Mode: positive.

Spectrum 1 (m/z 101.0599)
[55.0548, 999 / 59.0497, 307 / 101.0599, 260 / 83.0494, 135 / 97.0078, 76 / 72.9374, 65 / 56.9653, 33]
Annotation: Tentatively 5-valerolactone, O=C1CCCCO1 (C5H8O2, [M+H]+). Class: Lactones. tR 43 s.
Assigned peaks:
- 55.0548 = C4H7+
- 59.0497 = C3H7O+
- 83.0494 = C5H7O+
- 101.0599 = C5H9O2+ (precursor)
Candidates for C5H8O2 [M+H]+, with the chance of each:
- 5-valerolactone, O=C1CCCCO1 64%
- Gamma-Valerolactone, CC1CCC(=O)O1 5%
- something else 31%

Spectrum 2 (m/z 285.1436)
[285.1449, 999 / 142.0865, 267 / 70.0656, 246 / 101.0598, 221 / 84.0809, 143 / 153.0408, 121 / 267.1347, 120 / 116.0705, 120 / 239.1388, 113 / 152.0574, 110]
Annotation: Best ion formula, uncertain: C13H21N2O5+. This scan alone may not settle the call. tR 25 s.
Assigned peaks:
- 70.0656 = C4H8N+
- 84.0809 = C5H10N+
- 101.0598 = C5H9O2+
- 116.0705 = C5H10NO2+
- 142.0865 = C7H12NO2+
- 152.0574 = C7H8N2O2+•
- 239.1388 = C12H19N2O3+
- 267.1347 = C13H19N2O4+
- 285.1449 = C13H21N2O5+ (precursor)

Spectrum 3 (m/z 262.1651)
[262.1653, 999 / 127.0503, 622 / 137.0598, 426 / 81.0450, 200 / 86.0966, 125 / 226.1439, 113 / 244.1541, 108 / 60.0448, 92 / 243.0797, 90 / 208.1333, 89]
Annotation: Best ion formula, uncertain: C12H24NO5+. This scan alone may not settle the call. tR 31 s.
Assigned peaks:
- 60.0448 = C2H6NO+
- 86.0966 = C5H12N+
- 137.0598 = C8H9O2+
- 208.1333 = C12H18NO2+
- 226.1439 = C12H20NO3+
- 244.1541 = C12H22NO4+
- 262.1653 = C12H24NO5+ (precursor)
Candidates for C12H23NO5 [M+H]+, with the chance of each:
- CC(O)CC(O)C1CCC2C(O)C(O)C(CO)N12 12%
- CC(O)CCC1CC(O)C2C(O)C(O)C(CO)N12 9%
- something else 79%

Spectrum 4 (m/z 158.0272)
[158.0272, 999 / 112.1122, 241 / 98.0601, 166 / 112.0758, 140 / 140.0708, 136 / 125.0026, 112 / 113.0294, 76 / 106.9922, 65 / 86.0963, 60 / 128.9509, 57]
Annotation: Best ion formula, uncertain: C6H8NO2S+. The call may need more than this one scan. tR 34 s.

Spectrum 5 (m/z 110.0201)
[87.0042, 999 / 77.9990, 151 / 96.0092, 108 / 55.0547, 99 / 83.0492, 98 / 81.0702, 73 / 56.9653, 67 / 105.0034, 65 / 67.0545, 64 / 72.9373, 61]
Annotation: Reads as magnesium adduct ion (MgC2H4N3O+). This scan alone may not settle the call. tR 44 s.

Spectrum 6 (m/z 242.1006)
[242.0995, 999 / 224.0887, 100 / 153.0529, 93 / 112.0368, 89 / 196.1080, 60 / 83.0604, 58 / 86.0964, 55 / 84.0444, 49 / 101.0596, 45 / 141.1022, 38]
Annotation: Tentatively pantothenic acid, CC(C)(CO)C(O)C(=O)NCCC(=O)O (C9H17NO5, [M+Na]+). tR 31 s.
Assigned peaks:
- 84.0444 = C4H6NO+
- 86.0964 = C5H12N+
- 101.0596 = C5H9O2+
- 112.0368 = C3H7NNaO2+
- 153.0529 = C6H10NaO3+
- 224.0887 = C9H15NNaO4+
- 242.0995 = C9H17NNaO5+ (precursor)
Candidates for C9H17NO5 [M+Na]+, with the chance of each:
- pantothenic acid, CC(C)(CO)C(O)C(=O)NCCC(=O)O 58%
- something else 42%

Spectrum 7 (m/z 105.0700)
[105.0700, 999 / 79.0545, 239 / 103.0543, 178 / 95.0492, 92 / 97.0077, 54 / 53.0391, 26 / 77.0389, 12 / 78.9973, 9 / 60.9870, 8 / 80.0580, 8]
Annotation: The ion is C8H9+. tR 37 s.

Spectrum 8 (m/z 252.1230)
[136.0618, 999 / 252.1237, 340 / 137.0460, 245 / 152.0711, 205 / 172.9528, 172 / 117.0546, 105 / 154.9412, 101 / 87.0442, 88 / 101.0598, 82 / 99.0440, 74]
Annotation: Best ion formula, uncertain: C13H18NO4+. This scan alone may not settle the call. tR 28 s.

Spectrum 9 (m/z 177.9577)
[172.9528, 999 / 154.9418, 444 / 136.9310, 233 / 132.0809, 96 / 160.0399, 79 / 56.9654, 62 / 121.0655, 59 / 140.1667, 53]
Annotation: Reads as inorganic or metal-containing ion. tR 37 s.

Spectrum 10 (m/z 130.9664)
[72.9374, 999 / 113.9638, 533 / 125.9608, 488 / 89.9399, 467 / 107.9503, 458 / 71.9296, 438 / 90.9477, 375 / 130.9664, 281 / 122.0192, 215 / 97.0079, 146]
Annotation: Reads as inorganic or metal-containing ion. tR 68 s.

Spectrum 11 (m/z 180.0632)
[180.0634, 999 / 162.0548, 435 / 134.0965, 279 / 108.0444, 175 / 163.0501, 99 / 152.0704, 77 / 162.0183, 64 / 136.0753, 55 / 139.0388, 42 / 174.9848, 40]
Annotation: The ion is C7H11NNaO3+. Another ion of the same compound would help confirm this. tR 31 s.

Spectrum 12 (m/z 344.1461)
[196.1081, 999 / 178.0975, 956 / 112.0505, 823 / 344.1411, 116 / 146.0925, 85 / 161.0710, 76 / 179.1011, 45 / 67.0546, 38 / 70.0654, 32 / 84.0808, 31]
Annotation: Low-mass fragments fit 146.0925 C5H12N3O2+, 112.0505 C4H6N3O+. Ranked ion formulas (unconfirmed): C15H26N3O2S2+ (88% of fragment height); C14H22N3O7+ (82% of fragment height). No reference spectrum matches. tR 24 s.

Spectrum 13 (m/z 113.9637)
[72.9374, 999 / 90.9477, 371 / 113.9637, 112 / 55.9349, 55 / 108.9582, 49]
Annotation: Reads as inorganic or metal-containing ion. tR 67 s.

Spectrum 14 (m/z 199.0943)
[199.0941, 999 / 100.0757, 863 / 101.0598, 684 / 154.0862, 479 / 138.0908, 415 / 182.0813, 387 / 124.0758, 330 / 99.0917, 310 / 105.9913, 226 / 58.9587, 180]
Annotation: Best ion formula, uncertain: C8H16NaO4+. Another ion of the same compound would help confirm this. tR 37 s.

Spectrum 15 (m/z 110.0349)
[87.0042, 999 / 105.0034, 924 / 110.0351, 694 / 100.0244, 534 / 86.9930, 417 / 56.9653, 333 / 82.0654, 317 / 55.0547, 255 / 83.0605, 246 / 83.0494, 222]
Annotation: The ion is C4H4N3O+. May be an in-source fragment. Some main peaks are unassigned, so the spectrum may be mixed. tR 25 s.

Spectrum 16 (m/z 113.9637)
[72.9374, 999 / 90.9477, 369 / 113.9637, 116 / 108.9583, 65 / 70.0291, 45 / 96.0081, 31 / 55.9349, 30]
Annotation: Reads as iron adduct ion (FeC2H4NO+). tR 26 s.

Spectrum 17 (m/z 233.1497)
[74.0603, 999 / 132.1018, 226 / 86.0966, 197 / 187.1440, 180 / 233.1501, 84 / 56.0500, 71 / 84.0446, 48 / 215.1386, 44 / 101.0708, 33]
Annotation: Likely formula C10H20N2O4 ([M+H]+, ion C10H21N2O4+). Class: Carboxylic acids and derivatives. tR 34 s.
Assigned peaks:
- 56.0500 = C3H6N+
- 74.0603 = C3H8NO+
- 84.0446 = C4H6NO+
- 86.0966 = C5H12N+
- 132.1018 = C6H14NO2+
- 187.1440 = C9H19N2O2+
- 215.1386 = C10H19N2O3+
- 233.1501 = C10H21N2O4+ (precursor)
Candidates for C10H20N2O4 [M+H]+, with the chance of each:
- Threonylleucine, CC(C)CC(NC(=O)C(N)C(C)O)C(=O)O 30%
- Thr-Ile, CCC(C)C(NC(=O)C(N)C(C)O)C(=O)O 10%
- something else 60%

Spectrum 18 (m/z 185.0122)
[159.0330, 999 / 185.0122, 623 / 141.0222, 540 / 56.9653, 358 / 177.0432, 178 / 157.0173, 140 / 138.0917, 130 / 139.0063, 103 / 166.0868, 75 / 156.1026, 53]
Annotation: Reads as calcium adduct ion (CaC6H9O4+). tR 42 s.

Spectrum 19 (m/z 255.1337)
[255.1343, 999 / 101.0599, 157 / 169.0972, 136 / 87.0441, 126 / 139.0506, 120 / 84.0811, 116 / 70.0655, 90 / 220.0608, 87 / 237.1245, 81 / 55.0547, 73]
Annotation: Best ion formula, uncertain: C12H19N2O4+. tR 27 s.
Assigned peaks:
- 55.0547 = C4H7+
- 70.0655 = C4H8N+
- 84.0811 = C5H10N+
- 87.0441 = C4H7O2+
- 101.0599 = C5H9O2+
- 139.0506 = C6H7N2O2+
- 169.0972 = C8H13N2O2+
- 255.1343 = C12H19N2O4+ (precursor)

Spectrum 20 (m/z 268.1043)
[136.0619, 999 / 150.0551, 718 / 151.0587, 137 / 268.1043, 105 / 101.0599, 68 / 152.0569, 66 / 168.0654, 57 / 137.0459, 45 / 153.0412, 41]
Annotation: [M+H]+ of C10H13N5O4, probably Adenosine, Nc1ncnc2c1ncn2C1OC(CO)C(O)C1O. Class: Purine nucleosides. tR 23 s.
Assigned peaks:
- 101.0599 = C5H9O2+
- 136.0619 = C5H6N5+ protonated adenine
- 137.0459 = C5H5N4O+
- 150.0551 = C8H8NO2+
- 153.0412 = C5H5N4O2+
- 168.0654 = C8H10NO3+
- 268.1043 = C10H14N5O4+ (precursor)
Candidates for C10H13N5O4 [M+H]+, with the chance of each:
- Adenosine, Nc1ncnc2c1ncn2C1OC(CO)C(O)C1O 75%
- something else 25%

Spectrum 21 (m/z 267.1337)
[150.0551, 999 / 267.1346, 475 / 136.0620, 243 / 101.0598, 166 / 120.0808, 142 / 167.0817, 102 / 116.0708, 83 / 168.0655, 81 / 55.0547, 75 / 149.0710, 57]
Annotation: Best ion formula, uncertain: C13H19N2O4+. Another ion of the same compound would help confirm this. tR 27 s.
Assigned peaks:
- 55.0547 = C4H7+
- 101.0598 = C5H9O2+
- 116.0708 = C5H10NO2+
- 120.0808 = C8H10N+
- 149.0710 = C8H9N2O+
- 150.0551 = C8H8NO2+
- 167.0817 = C8H11N2O2+
- 168.0655 = C8H10NO3+
- 267.1346 = C13H19N2O4+ (precursor)

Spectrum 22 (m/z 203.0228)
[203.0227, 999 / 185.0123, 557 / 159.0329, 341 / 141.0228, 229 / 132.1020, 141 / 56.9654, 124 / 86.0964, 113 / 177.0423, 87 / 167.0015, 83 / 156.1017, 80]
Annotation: Reads as calcium adduct ion (CaC6H11O5+). tR 41 s.

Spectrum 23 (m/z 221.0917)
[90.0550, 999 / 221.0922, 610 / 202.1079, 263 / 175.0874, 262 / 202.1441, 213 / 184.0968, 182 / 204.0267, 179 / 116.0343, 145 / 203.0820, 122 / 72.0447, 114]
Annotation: Best ion formula, uncertain: C11H13N2O3+. This scan alone may not settle the call. tR 31 s.
Assigned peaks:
- 72.0447 = C3H6NO+
- 90.0550 = C3H8NO2+
- 116.0343 = C4H6NO3+
- 175.0874 = C10H11N2O+
- 203.0820 = C11H11N2O2+
- 221.0922 = C11H13N2O3+ (precursor)
Candidates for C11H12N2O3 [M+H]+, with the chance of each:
- 5-hydroxy-l-tryptophan, NC(Cc1c[nH]c2ccc(O)cc12)C(=O)O 12%
- something else 88%

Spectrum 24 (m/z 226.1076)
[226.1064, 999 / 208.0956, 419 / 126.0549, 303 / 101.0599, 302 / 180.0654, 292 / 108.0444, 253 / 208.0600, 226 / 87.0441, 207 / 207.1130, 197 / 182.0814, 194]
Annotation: Best ion formula, uncertain: C11H16NO4+. tR 27 s.
Assigned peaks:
- 87.0441 = C4H7O2+
- 101.0599 = C5H9O2+
- 108.0444 = C6H6NO+
- 126.0549 = C6H8NO2+
- 180.0654 = C9H10NO3+
- 182.0814 = C9H12NO3+
- 226.1064 = C11H16NO4+ (precursor)
Candidates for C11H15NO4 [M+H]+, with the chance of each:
- 2-amino-4,5-diethoxybenzoic acid, CCOc1cc(N)c(C(=O)O)cc1OCC 10%
- something else 90%

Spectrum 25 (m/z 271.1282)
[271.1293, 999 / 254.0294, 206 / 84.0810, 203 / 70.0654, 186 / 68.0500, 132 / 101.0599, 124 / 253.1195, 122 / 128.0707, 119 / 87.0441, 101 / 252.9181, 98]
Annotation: Likely formula C12H18N2O5 ([M+H]+, ion C12H19N2O5+). Class: Carboxylic acids and derivatives. This scan alone may not settle the call. tR 25 s.
Assigned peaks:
- 68.0500 = C4H6N+
- 70.0654 = C4H8N+
- 84.0810 = C5H10N+
- 87.0441 = C4H7O2+
- 101.0599 = C5H9O2+
- 128.0707 = C6H10NO2+
- 271.1293 = C12H19N2O5+ (precursor)

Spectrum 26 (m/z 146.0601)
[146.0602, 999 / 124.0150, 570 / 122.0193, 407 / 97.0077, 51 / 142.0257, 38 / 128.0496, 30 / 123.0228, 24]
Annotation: The ion is C9H8NO+. tR 63 s.

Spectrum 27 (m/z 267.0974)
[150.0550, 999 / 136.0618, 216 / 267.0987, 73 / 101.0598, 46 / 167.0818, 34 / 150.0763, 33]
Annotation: Ranked ion formulas (unconfirmed): C12H15N2O5+ (75% of fragment height). If right, neutral C12H14N2O5, [M+H]+. Under C12H15N2O5+: fragments: 150.0550 C8H8NO2+, 101.0598 C5H9O2+. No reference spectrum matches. tR 24 s.

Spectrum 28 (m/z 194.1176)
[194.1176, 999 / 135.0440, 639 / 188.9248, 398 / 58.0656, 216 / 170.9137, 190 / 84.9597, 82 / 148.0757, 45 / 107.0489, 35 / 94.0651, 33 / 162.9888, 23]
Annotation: Tentatively (4-carboxyphenyl)methyl-trimethylazanium, C[N+](C)(C)Cc1ccc(C(=O)O)cc1 (C11H16NO2, [M]+). Class: Benzene and substituted derivatives. tR 35 s.
Assigned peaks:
- 58.0656 = C3H8N+
- 94.0651 = C6H8N+
- 107.0489 = C7H7O+
- 135.0440 = C8H7O2+
- 148.0757 = C9H10NO+
- 194.1176 = C11H16NO2+ (precursor)
Candidates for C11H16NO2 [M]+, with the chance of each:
- (4-carboxyphenyl)methyl-trimethylazanium, C[N+](C)(C)Cc1ccc(C(=O)O)cc1 67%
- (3-carboxyphenyl)methyl-trimethylazanium, C[N+](C)(C)Cc1cccc(C(=O)O)c1 3%
- something else 30%

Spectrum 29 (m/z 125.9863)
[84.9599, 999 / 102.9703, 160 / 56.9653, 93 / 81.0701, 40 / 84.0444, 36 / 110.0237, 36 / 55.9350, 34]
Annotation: Reads as calcium adduct ion (CaC3H4NO2+). tR 36 s.

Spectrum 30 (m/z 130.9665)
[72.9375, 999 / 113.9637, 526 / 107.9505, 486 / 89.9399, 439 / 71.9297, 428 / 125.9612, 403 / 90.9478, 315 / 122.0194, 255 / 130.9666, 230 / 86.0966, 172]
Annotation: Reads as iron adduct ion (FeC2H5NO2+). tR 38 s.

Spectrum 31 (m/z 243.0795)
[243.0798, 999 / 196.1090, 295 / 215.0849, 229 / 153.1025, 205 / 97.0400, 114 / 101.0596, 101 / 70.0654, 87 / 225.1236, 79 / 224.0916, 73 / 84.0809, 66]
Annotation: Likely formula C10H14N2O3S ([M+H]+, ion C10H15N2O3S+). This scan alone may not settle the call. tR 26 s.
Assigned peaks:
- 70.0654 = C4H8N+
- 84.0809 = C5H10N+
- 97.0400 = C4H5N2O+
- 101.0596 = C5H9O2+
- 153.1025 = C8H13N2O+
- 215.0849 = C9H15N2O2S+
- 243.0798 = C10H15N2O3S+ (precursor)
Candidates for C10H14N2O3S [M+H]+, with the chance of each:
- alpha-Dehydrobiotin, O=C(O)C=CCCC1SCC2NC(=O)NC21 18%
- something else 82%

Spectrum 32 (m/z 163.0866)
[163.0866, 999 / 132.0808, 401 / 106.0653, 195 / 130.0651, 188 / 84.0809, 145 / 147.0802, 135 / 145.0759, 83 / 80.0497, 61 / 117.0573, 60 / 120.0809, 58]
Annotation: The ion is C9H11N2O+. tR 25 s.

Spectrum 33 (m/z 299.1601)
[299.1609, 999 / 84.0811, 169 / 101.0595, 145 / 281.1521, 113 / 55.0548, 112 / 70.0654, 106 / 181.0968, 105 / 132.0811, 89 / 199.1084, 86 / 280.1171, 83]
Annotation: Best ion formula, uncertain: C14H23N2O5+. tR 30 s.
Assigned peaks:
- 55.0548 = C4H7+
- 70.0654 = C4H8N+
- 84.0811 = C5H10N+
- 101.0595 = C5H9O2+
- 132.0811 = C9H10N+
- 181.0968 = C9H13N2O2+
- 199.1084 = C9H15N2O3+
- 299.1609 = C14H23N2O5+ (precursor)

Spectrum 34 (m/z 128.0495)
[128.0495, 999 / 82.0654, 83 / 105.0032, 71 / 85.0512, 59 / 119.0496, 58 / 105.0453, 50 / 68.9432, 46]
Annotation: Best ion formula, uncertain: C9H6N+. Another ion of the same compound would help confirm this. tR 62 s.

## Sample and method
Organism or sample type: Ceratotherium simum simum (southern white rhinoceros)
MS platform: Q Exactive
Method: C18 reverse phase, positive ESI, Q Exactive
Setting: zoo
Material: feces
Health: healthy
Extract: methanol-water (1:1)
Sex: female
Latitude and longitude as deposited: 32.88 N, 117.23 W
Project: SD Zoo - Rhino fecal samples 2019
Accession: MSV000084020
